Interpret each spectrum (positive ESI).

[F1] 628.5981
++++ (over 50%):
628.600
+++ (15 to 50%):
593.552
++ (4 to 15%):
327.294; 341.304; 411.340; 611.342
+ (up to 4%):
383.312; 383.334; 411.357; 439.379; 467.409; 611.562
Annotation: Composition C40H79NNaO2+; not identified further. Another ion of the same compound would help confirm this. Eluted at 8.6 min.

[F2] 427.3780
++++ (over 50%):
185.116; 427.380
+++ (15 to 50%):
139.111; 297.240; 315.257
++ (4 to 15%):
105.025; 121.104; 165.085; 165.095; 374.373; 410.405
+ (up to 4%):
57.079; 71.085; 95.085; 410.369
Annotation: Composition C26H51O4+; not identified further. A better scan would help confirm this. Eluted at 5.3 min.

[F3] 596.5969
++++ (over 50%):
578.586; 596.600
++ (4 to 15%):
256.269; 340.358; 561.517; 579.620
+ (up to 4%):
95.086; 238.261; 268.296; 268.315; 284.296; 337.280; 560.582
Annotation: Ion formula probably C38H78NO3+. Another ion of the same compound would help confirm this. Eluted at 8.2 min.
Peak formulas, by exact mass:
  95.086 C7H11+
  340.358 C22H46NO+
  578.586 C38H76NO2+
  596.600 C38H78NO3+ (precursor)

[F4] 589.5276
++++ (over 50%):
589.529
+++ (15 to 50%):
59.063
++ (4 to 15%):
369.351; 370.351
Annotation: Ion formula probably C37H69N2O3+. Another ion of the same compound would help confirm this. Eluted at 8.2 min.

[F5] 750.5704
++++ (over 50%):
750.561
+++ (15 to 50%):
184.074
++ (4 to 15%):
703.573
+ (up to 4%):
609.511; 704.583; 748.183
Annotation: Formula candidates: C40H80NO11+ 0.12. Eluted at 5.8 min.

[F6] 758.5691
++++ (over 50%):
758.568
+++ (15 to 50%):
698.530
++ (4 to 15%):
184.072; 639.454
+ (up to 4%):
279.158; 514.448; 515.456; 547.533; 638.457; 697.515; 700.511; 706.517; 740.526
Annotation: Composition C42H81NO8P+; not identified further. Eluted at 5.0 min.

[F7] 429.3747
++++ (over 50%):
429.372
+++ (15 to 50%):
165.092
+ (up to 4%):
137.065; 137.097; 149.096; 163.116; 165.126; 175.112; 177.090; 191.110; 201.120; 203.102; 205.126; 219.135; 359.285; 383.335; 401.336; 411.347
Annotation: Composition C29H49O2+; not identified further. A better scan would help confirm this. Eluted at 8.8 min.
Peak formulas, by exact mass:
  137.097 C9H13O+
  149.096 C10H13O+
  165.092 C10H13O2+
  175.112 C12H15O+
  177.090 C11H13O2+
  429.372 C29H49O2+ (precursor)

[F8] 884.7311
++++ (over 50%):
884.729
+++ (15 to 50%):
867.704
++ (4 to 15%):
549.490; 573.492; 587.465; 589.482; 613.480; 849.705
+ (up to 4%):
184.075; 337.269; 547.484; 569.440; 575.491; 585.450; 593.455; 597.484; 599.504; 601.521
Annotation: Ion formula probably C55H98NO7+. Eluted at 8.9 min.
Peak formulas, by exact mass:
  184.075 C12H10NO+
  549.490 C35H65O4+
  569.440 C33H61O7+
  575.491 C33H67O7+
  585.450 C37H61O5+
  587.465 C37H63O5+
  589.482 C37H65O5+
  599.504 C39H67O4+
  601.521 C39H69O4+
  613.480 C39H65O5+
  867.704 C55H95O7+
  884.729 C55H98NO7+ (precursor)

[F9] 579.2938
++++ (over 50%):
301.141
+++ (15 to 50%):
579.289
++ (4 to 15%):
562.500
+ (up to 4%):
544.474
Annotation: Composition C32H44NaO8+; not identified further. A better scan would help confirm this. Eluted at 4.9 min.
Peak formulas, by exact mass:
  301.141 C16H22NaO4+
  579.289 C32H44NaO8+ (precursor)

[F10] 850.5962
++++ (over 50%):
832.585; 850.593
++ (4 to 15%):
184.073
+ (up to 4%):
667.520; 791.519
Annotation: Probably PC 40:6;O, C48H84NO9P, as [M+H]+. Eluted at 5.2 min.
Peak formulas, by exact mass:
  184.073 C5H15NO4P+
  832.585 C48H83NO8P+
  850.593 C48H85NO9P+ (precursor)

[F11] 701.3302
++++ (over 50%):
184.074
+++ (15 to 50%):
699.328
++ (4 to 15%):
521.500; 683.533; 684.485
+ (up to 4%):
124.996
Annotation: Formula candidates: C40H44F3N4O4+ 0.42. Eluted at 5.8 min.

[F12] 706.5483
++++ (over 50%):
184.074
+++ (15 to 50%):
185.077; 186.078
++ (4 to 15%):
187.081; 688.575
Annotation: Formula candidates: C37H77N3O7P+ 0.27. Eluted at 5.8 min.

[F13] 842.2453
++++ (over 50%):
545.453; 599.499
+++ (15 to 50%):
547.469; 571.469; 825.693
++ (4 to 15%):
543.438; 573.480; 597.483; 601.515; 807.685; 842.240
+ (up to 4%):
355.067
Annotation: Likely siloxane background ion. A better scan would help confirm this. Eluted at 9.7 min.

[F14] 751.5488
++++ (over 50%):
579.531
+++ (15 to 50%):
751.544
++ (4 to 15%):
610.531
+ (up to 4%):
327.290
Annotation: Composition C40H80O10P+; not identified further. Another ion of the same compound would help confirm this. Eluted at 6.4 min.

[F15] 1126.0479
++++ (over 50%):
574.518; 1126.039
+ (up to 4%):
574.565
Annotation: Ion formula probably C70H138N2NaO6+. Another ion of the same compound would help confirm this. Much of the strong signal is not assigned to this ion. Eluted at 7.2 min.

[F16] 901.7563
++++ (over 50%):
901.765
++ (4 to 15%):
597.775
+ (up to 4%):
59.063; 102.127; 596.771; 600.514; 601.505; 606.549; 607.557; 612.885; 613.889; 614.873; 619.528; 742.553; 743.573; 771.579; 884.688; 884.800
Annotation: Ion formula probably C55H101N2O7+. Another ion of the same compound would help confirm this. Eluted at 9.7 min.

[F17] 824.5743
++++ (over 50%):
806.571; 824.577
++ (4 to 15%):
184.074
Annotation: Ion formula probably C46H83NO9P+. Eluted at 5.0 min.
Peak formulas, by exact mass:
  184.074 C5H15NO4P+
  806.571 C46H81NO8P+
  824.577 C46H83NO9P+ (precursor)

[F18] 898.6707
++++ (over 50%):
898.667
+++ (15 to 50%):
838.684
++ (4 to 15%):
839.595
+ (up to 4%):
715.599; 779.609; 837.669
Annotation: Likely formula C52H94NO7P ([M+Na]+, ion C52H94NNaO7P+). Class: Glycerophospholipids. Eluted at 8.3 min.
Peak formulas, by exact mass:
  839.595 C49H85NaO7P+
  898.667 C52H94NNaO7P+ (precursor)

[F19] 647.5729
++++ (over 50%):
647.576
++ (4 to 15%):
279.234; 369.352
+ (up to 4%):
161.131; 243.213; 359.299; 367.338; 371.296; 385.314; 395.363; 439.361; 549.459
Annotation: A weak lead: CE 18:3, C45H74O2, [M+H]+. Eluted at 9.3 min.
Peak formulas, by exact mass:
  279.234 C18H31O2+
  367.338 C27H43+
  369.352 C27H45+
  371.296 C25H39O2+
  647.576 C45H75O2+ (precursor)

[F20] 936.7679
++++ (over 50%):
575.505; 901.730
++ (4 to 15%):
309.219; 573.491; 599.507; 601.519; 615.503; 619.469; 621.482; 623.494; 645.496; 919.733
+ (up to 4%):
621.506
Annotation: Ion formula probably C59H102NO7+. Eluted at 9.0 min.
Peak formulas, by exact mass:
  575.505 C37H67O4+
  601.519 C39H69O4+
  901.730 C59H97O6+

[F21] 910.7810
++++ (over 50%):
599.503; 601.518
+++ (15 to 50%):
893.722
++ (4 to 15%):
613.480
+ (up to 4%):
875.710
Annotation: Likely formula C58H100O6 ([M+NH4]+, ion C58H104NO6+). Class: Glycerolipids. Eluted at 9.6 min.
Peak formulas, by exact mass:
  599.503 C39H67O4+
  601.518 C39H69O4+
  613.480 C39H65O5+

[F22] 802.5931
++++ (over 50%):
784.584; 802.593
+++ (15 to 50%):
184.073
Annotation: A weak lead: PC 36:2;O, C44H84NO9P, [M+H]+. A better scan would help confirm this. Eluted at 5.1 min.
Peak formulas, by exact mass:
  184.073 C5H15NO4P+
  784.584 C44H83NO8P+
  802.593 C44H85NO9P+ (precursor)

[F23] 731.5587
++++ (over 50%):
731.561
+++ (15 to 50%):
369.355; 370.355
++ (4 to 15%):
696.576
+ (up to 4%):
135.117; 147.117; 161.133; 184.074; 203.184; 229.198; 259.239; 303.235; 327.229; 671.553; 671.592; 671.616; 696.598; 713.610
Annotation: Ion formula probably C43H80KO6+. Another ion of the same compound would help confirm this. Eluted at 9.1 min.

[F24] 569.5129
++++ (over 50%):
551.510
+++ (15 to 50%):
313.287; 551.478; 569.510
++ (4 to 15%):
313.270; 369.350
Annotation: Composition C35H69O5+; not identified further. Another ion of the same compound would help confirm this. Eluted at 7.9 min.

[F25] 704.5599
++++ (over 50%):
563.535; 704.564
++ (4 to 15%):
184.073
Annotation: Composition C39H79NO7P+; not identified further. Class: Glycerophospholipids. A better scan would help confirm this. Eluted at 7.2 min.
Peak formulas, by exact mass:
  184.073 C5H15NO4P+
  704.564 C39H79NO7P+ (precursor)

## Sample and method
Method: reversed-phase LC-MS QTOF positive mode
Run type: pooled QC
Title: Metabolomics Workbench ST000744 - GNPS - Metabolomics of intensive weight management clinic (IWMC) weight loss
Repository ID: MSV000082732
